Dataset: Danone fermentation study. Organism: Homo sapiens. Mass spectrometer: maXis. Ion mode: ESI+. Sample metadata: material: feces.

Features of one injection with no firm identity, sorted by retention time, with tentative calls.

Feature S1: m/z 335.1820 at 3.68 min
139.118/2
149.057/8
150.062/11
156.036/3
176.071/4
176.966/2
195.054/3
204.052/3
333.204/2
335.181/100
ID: Unassigned.

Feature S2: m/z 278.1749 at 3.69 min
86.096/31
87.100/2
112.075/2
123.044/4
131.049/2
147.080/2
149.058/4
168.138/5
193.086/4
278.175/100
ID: Likely O=C(CCCCc1ccc(O)c(O)c1)N1CCCCC1 (C16H23NO3, [M+H]+). Likely class: Piperidines.
Chance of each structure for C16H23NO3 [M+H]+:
  O=C(CCCCc1ccc(O)c(O)c1)N1CCCCC1 (78%)
  something else (22%)
Peak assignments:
  278.175 precursor
  193.086 C11H13O3+ (*C(=O)CCCCc1ccc(O)c(O)c1)
  168.138 C10H18NO+ (*CCCCC(=O)N1CCCCC1)
  147.080 C10H11O+
  131.049 C9H7O+
  123.044 C7H7O2+ (*Cc1ccc(O)c(O)c1)
  112.075 C6H10NO+ (*C(=O)N1CCCCC1)
  86.096 C5H12N+ (*N1CCCCC1)

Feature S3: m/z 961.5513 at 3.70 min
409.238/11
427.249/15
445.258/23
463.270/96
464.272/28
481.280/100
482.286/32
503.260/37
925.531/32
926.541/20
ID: Tentative composition C52H81O16+.
Peak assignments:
  926.541 C52H78O14+•
  925.531 C52H77O14+ (2 H2O lost)
  482.286 C26H42O8+•
  481.280 C26H41O8+
  463.270 C26H39O7+
  445.258 C26H37O6+
  427.249 C26H35O5+
  409.238 C26H33O4+

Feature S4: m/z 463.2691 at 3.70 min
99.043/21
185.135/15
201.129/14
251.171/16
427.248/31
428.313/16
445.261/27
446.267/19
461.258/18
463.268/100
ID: Ion formula C26H39O7+; adduct and structure open.

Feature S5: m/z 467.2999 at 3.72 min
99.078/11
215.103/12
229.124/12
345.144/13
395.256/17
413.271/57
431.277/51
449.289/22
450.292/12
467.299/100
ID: Tentative composition C26H43O7+.

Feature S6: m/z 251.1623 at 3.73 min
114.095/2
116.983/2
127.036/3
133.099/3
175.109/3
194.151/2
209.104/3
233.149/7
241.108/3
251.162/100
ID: Tentative composition C13H24NaO3+. A better scan would help confirm this.

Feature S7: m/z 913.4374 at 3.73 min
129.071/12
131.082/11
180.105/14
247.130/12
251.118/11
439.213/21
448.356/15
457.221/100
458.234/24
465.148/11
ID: Ion formula C52H65O14+; adduct and structure open. A better scan would help confirm this.
Peak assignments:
  465.148 C33H21O3+
  457.221 C26H33O7+
  448.356 C28H48O4+•
  439.213 C26H31O6+

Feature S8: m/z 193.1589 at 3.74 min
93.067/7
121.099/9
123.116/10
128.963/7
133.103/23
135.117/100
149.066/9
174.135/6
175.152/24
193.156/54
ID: Candidate ion formulas, none certain: C13H21O+ (score 0.19, explains 25%). Low-mass fragments fit 135.117 C10H15+, 123.116 C9H15+.

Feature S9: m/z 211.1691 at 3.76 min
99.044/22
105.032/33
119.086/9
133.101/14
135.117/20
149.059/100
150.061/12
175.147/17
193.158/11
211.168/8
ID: Ion formula C13H23O2+; adduct and structure open. A better scan would help confirm this. Much of the strong signal is not assigned to this ion.

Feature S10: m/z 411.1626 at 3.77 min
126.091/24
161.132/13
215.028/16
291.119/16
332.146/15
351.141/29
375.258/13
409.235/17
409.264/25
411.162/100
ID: Tentative composition C18H28NaO9+. A better scan would help confirm this.

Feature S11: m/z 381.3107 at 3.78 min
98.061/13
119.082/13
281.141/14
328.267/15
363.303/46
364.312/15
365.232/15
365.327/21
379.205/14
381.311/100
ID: Tentative composition C22H41N2O3+. A better scan would help confirm this.

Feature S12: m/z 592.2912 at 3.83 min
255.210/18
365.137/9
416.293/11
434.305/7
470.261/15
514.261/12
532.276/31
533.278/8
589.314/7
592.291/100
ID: Tentative composition C29H47NNaO8S+. A better scan would help confirm this.

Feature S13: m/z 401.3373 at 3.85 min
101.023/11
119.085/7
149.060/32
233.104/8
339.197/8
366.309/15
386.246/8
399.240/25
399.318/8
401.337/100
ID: Tentative composition C22H45N2O4+. Another ion of the same compound would help confirm this.

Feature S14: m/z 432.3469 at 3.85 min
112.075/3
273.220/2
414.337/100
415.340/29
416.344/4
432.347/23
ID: Tentatively CC1CNC2C(C)C3C(CC4C5CCC6CC(O)CCC6(C)C5CCC43C)OC2(O)C1 or a related isomer (C27H45NO3, [M+H]+). Likely class: Steroids and steroid derivatives.
Chance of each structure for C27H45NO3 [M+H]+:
  CC1CNC2C(C)C3C(CC4C5CCC6CC(O)CCC6(C)C5CCC43C)OC2(O)C1 (35%)
  CC1CNC2(CC1O)OC1CC3C4CCC5CC(O)CCC5(C)C4CCC3(C)C1C2C (6%)
  Peimine, CC1CCC2N(C1)CC1C3CC4C(CC(O)C5CC(O)CCC54C)C3CCC1C2(C)O (3%)
  something else (56%)
Peak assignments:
  432.347 precursor
  414.337 C27H44NO2+ (H2O lost)

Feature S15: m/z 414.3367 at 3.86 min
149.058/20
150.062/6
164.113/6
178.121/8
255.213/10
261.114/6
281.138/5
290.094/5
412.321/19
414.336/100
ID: Tentative composition C27H44NO2+. A better scan would help confirm this.
